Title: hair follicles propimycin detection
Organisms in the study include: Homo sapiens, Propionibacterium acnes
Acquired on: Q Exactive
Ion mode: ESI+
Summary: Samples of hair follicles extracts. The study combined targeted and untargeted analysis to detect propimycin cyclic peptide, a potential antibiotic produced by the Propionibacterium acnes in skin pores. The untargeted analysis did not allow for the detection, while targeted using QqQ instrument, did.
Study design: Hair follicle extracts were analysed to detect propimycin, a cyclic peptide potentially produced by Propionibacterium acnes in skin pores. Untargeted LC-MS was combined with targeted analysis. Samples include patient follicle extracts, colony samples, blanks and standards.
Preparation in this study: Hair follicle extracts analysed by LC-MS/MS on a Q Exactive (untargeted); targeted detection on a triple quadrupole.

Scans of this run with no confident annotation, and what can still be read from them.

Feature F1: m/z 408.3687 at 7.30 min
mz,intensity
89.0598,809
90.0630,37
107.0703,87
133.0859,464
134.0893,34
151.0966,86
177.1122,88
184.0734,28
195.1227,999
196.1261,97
Tentatively 2-[2-[2-(2-tetradecoxyethoxy)ethoxy]ethoxy]ethanol, CCCCCCCCCCCCCCOCCOCCOCCOCCO or a related isomer (C22H46O5, [M+NH4]+).
Chance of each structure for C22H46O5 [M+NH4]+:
2-[2-[2-(2-tetradecoxyethoxy)ethoxy]ethoxy]ethanol, CCCCCCCCCCCCCCOCCOCCOCCOCCO (0.64)
something else (0.36)
Peak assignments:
107.0703 = C4H11O3+
151.0966 = C6H15O4+
195.1227 = C8H19O5+

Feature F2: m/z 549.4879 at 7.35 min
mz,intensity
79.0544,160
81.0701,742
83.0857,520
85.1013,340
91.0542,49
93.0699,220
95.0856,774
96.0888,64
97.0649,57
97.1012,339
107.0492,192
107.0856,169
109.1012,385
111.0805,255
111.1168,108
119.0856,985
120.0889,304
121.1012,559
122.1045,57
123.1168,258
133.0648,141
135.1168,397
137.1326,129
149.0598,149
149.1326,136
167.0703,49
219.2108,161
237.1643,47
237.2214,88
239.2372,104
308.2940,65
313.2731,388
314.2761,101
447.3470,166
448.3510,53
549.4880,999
Ion formula probably C35H65O4+.
Peak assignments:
79.0544 = C6H7+
81.0701 = C6H9+
83.0857 = C6H11+
85.1013 = C6H13+
91.0542 = C7H7+
93.0699 = C7H9+
95.0856 = C7H11+
97.0649 = C6H9O+
97.1012 = C7H13+
107.0492 = C7H7O+
107.0856 = C8H11+
109.1012 = C8H13+
111.0805 = C7H11O+
111.1168 = C8H15+
119.0856 = C9H11+
133.0648 = C9H9O+
137.1326 = C10H17+
149.0598 = C9H9O2+
167.0703 = C9H11O3+
219.2108 = C16H27+
237.1643 = C18H21+
237.2214 = C16H29O+
239.2372 = C16H31O+
313.2731 = C19H37O3+
549.4880 = precursor

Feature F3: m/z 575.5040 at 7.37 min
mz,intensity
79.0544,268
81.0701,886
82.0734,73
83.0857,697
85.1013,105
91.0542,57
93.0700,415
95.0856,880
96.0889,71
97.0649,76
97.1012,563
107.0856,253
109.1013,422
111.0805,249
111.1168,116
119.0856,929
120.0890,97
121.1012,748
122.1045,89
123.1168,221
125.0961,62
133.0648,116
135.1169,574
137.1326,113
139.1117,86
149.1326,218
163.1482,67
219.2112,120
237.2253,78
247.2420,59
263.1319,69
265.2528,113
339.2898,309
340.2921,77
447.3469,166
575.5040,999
Ion formula probably C37H67O4+. The call may need more than this one scan.
Peak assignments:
79.0544 = C6H7+
81.0701 = C6H9+
83.0857 = C6H11+
85.1013 = C6H13+
91.0542 = C7H7+
93.0700 = C7H9+
95.0856 = C7H11+
97.0649 = C6H9O+
97.1012 = C7H13+
107.0856 = C8H11+
109.1013 = C8H13+
111.0805 = C7H11O+
111.1168 = C8H15+
119.0856 = C9H11+
125.0961 = C8H13O+
133.0648 = C9H9O+
137.1326 = C10H17+
139.1117 = C9H15O+
163.1482 = C12H19+
219.2112 = C16H27+
247.2420 = C18H31+
265.2528 = C18H33O+
339.2898 = C21H39O3+
447.3469 = C28H47O4+ (loss of C9H20)
575.5040 = precursor

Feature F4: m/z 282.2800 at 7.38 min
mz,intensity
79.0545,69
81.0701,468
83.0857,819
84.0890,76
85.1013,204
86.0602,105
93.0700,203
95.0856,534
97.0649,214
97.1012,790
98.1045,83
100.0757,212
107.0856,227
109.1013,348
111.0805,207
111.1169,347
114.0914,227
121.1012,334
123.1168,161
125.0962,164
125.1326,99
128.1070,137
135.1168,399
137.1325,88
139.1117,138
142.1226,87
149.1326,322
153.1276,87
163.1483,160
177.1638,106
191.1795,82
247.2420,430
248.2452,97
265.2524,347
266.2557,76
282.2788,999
Tentatively the lipid FA 18:1 amide (C18H35NO, [M+H]+).
Peak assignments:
79.0545 = C6H7+
81.0701 = C6H9+
83.0857 = C6H11+ (loss of C12H25NO)
85.1013 = C6H13+ (loss of C12H23NO)
86.0602 = C4H8NO+ (loss of C14H28)
93.0700 = C7H9+ (loss of C11H27NO)
95.0856 = C7H11+ (loss of C11H25NO)
97.0649 = C6H9O+ (loss of C12H27N)
97.1012 = C7H13+ (loss of C11H23NO)
100.0757 = C5H10NO+ (loss of C13H26)
107.0856 = C8H11+ (loss of C10H25NO)
109.1013 = C8H13+ (loss of C10H23NO)
111.0805 = C7H11O+ (loss of C11H25N)
111.1169 = C8H15+ (loss of C10H21NO)
114.0914 = C6H12NO+ (loss of C12H24)
125.0962 = C8H13O+ (loss of C10H23N)
125.1326 = C9H17+ (loss of C9H19NO)
128.1070 = C7H14NO+ (loss of C11H22)
137.1325 = C10H17+ (loss of C8H19NO)
139.1117 = C9H15O+ (loss of C9H21N)
142.1226 = C8H16NO+ (loss of C10H20)
153.1276 = C10H17O+ (loss of C8H19N)
247.2420 = C18H31+ (loss of H2O + NH3)
265.2524 = C18H33O+ (loss of NH3)
282.2788 = precursor

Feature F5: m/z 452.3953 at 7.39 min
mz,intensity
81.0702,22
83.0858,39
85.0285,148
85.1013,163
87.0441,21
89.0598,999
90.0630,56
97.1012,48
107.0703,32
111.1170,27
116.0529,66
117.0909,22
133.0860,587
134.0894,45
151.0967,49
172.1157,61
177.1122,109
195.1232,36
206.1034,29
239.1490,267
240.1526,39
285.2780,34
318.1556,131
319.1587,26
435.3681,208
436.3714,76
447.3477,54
Tentatively CCCCCCCCCCCCCCOCCOCCOCCOCCOCCO or a related isomer (C24H50O6, [M+NH4]+). Class: Organooxygen compounds.
Chance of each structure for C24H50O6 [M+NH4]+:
CCCCCCCCCCCCCCOCCOCCOCCOCCOCCO (0.49)
something else (0.51)
Peak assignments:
85.0285 = C4H5O2+
85.1013 = C6H13+
97.1012 = C7H13+
151.0967 = C6H15O4+
239.1490 = C10H23O6+
435.3681 = C24H51O6+ (loss of NH3)

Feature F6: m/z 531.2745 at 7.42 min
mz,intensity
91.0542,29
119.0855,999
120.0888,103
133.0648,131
Low-mass fragments fit 119.0855 C9H11+. Ranked ion formulas (unconfirmed): C25H43N2O8S+, score 0.12.

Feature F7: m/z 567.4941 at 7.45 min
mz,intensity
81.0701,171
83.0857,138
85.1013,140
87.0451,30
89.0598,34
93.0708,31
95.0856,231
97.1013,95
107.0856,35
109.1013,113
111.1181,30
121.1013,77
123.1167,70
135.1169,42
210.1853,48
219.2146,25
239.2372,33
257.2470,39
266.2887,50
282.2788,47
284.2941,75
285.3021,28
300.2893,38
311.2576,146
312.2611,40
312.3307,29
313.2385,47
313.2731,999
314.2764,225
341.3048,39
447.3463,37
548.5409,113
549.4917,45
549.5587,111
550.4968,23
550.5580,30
Low-mass fragments fit 109.1013 C8H13+, 97.1013 C7H13+, 95.0856 C7H11+, 85.1013 C6H13+, 83.0857 C6H11+, 81.0701 C6H9+.

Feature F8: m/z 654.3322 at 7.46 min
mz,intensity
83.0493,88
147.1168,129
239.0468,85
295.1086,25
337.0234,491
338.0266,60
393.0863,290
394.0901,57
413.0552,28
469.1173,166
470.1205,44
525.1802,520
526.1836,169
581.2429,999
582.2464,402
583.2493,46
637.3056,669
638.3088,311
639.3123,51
Tentatively CC(C)(C)c1ccc(OP2(=O)OCC3(CO2)COP(=O)(Oc2ccc(C(C)(C)C)cc2C(C)(C)C)OC3)c(C(C)(C)C)c1 (C33H50O8P2, [M+NH4]+).
Chance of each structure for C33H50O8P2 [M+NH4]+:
CC(C)(C)c1ccc(OP2(=O)OCC3(CO2)COP(=O)(Oc2ccc(C(C)(C)C)cc2C(C)(C)C)OC3)c(C(C)(C)C)c1 (0.64)
something else (0.36)
Peak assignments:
83.0493 = C5H7O+
147.1168 = C11H15+
239.0468 = C11H12O4P+
337.0234 = C11H15O8P2+
393.0863 = C15H23O8P2+
469.1173 = C21H27O8P2+ (loss of C12H27N)
525.1802 = C25H35O8P2+ (loss of C8H19N)
581.2429 = C29H43O8P2+ (loss of C4H11N)
637.3056 = C33H51O8P2+ (loss of NH3)

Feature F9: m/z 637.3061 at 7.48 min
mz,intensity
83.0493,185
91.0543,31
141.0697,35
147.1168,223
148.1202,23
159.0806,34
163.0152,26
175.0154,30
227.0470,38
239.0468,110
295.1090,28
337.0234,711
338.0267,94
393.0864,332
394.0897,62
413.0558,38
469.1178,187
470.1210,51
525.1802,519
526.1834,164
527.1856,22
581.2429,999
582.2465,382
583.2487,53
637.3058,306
Ion formula probably C33H51O8P2+.
Chance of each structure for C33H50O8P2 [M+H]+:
CC(C)(C)c1ccc(OP2(=O)OCC3(CO2)COP(=O)(Oc2ccc(C(C)(C)C)cc2C(C)(C)C)OC3)c(C(C)(C)C)c1 (0.47)
something else (0.53)
Peak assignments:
83.0493 = C5H7O+
147.1168 = C11H15+
239.0468 = C11H12O4P+
337.0234 = C11H15O8P2+
393.0864 = C15H23O8P2+
469.1178 = C21H27O8P2+ (loss of C12H24)
525.1802 = C25H35O8P2+ (loss of C8H16)
581.2429 = C29H43O8P2+ (loss of C4H8)
637.3058 = precursor

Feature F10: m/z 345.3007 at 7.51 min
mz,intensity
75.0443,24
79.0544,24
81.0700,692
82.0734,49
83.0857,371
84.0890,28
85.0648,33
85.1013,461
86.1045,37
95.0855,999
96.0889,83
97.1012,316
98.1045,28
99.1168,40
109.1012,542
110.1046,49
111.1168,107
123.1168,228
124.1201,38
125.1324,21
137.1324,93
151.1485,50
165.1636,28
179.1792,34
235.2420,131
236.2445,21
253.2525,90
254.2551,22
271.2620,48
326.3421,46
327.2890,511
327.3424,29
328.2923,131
Likely formula C20H40O4 ([M+H]+, ion C20H41O4+).
Peak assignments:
81.0700 = C6H9+
83.0857 = C6H11+
85.1013 = C6H13+
95.0855 = C7H11+
97.1012 = C7H13+
109.1012 = C8H13+
111.1168 = C8H15+
137.1324 = C10H17+
151.1485 = C11H19+ (loss of C9H22O4)
235.2420 = C17H31+ (loss of C3H10O4)
253.2525 = C17H33O+ (loss of C3H8O3)
271.2620 = C17H35O2+ (loss of C3H6O2)
327.2890 = C20H39O3+ (loss of H2O)

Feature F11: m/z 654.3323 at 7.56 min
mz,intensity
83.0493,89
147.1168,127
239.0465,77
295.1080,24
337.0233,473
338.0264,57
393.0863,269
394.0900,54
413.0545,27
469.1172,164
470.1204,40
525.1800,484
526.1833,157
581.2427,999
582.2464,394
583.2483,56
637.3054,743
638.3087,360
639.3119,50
Tentatively CC(C)(C)c1ccc(OP2(=O)OCC3(CO2)COP(=O)(Oc2ccc(C(C)(C)C)cc2C(C)(C)C)OC3)c(C(C)(C)C)c1 (C33H50O8P2, [M+NH4]+).
Chance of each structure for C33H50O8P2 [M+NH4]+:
CC(C)(C)c1ccc(OP2(=O)OCC3(CO2)COP(=O)(Oc2ccc(C(C)(C)C)cc2C(C)(C)C)OC3)c(C(C)(C)C)c1 (0.64)
something else (0.36)
Peak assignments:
83.0493 = C5H7O+
147.1168 = C11H15+
239.0465 = C11H12O4P+
337.0233 = C11H15O8P2+
393.0863 = C15H23O8P2+
469.1172 = C21H27O8P2+ (loss of C12H27N)
525.1800 = C25H35O8P2+ (loss of C8H19N)
581.2427 = C29H43O8P2+ (loss of C4H11N)
637.3054 = C33H51O8P2+ (loss of NH3)

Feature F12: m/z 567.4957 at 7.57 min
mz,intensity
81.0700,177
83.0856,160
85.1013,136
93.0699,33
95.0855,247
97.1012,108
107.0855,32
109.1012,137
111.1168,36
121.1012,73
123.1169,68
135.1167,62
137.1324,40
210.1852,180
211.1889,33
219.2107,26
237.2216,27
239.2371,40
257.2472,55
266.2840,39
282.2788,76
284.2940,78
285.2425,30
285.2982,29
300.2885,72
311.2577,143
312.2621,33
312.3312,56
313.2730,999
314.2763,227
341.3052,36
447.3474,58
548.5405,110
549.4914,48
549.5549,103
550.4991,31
Ion formula probably C35H67O5+. Another ion of the same compound would help confirm this.
Peak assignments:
81.0700 = C6H9+
83.0856 = C6H11+
85.1013 = C6H13+
95.0855 = C7H11+
97.1012 = C7H13+
109.1012 = C8H13+
239.2371 = C16H31O+
257.2472 = C16H33O2+
311.2577 = C19H35O3+
313.2730 = C19H37O3+

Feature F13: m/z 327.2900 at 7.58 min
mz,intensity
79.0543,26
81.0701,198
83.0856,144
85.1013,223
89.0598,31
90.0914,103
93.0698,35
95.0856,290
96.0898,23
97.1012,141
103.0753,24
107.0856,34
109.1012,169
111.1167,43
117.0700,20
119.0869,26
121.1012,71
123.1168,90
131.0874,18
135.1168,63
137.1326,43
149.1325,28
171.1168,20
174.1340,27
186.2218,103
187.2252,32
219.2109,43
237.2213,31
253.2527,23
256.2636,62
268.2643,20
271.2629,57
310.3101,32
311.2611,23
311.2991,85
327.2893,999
Tentatively the lipid MG 17:0 (C20H40O4, [M+H-H2O]+).
Peak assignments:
79.0543 = C6H7+
81.0701 = C6H9+
83.0856 = C6H11+
85.1013 = C6H13+
93.0698 = C7H9+
95.0856 = C7H11+
97.1012 = C7H13+
103.0753 = C5H11O2+
107.0856 = C8H11+
109.1012 = C8H13+
111.1167 = C8H15+
117.0700 = C9H9+
137.1326 = C10H17+ (loss of C10H22O3)
237.2213 = C16H29O+ (loss of C4H10O2)
253.2527 = C17H33O+ (loss of C3H6O2)
271.2629 = C17H35O2+ (loss of C3H4O)
327.2893 = precursor

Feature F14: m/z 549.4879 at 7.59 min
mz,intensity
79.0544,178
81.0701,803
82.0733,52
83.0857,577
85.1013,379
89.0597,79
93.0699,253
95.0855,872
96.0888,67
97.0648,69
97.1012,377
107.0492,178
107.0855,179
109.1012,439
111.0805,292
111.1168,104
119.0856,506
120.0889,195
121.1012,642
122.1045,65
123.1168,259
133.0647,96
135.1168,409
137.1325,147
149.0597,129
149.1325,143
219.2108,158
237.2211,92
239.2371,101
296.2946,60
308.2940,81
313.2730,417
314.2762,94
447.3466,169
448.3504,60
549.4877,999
Likely formula C35H66O5 ([M+H-H2O]+, ion C35H65O4+).
Peak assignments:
79.0544 = C6H7+
81.0701 = C6H9+
83.0857 = C6H11+
85.1013 = C6H13+
93.0699 = C7H9+
95.0855 = C7H11+
97.0648 = C6H9O+
97.1012 = C7H13+
107.0492 = C7H7O+
107.0855 = C8H11+
109.1012 = C8H13+
111.0805 = C7H11O+
111.1168 = C8H15+
119.0856 = C9H11+
133.0647 = C9H9O+
137.1325 = C10H17+
149.0597 = C9H9O2+
219.2108 = C16H27+
237.2211 = C16H29O+
239.2371 = C16H31O+
313.2730 = C19H37O3+
549.4877 = precursor

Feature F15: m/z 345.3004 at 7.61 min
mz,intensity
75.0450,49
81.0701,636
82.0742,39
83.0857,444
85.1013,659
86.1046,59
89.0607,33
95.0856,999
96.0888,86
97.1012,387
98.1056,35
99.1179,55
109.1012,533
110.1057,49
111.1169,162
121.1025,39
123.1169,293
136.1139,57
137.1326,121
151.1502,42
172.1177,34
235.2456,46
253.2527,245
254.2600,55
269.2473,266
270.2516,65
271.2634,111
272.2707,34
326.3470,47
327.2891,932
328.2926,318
Likely formula C20H40O4 ([M+H]+, ion C20H41O4+).
Peak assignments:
75.0450 = C3H7O2+
81.0701 = C6H9+
83.0857 = C6H11+
85.1013 = C6H13+
95.0856 = C7H11+
97.1012 = C7H13+
109.1012 = C8H13+
111.1169 = C8H15+
137.1326 = C10H17+
253.2527 = C17H33O+ (loss of C3H8O3)
269.2473 = C17H33O2+ (loss of C3H8O2)
271.2634 = C17H35O2+ (loss of C3H6O2)
327.2891 = C20H39O3+ (loss of H2O)
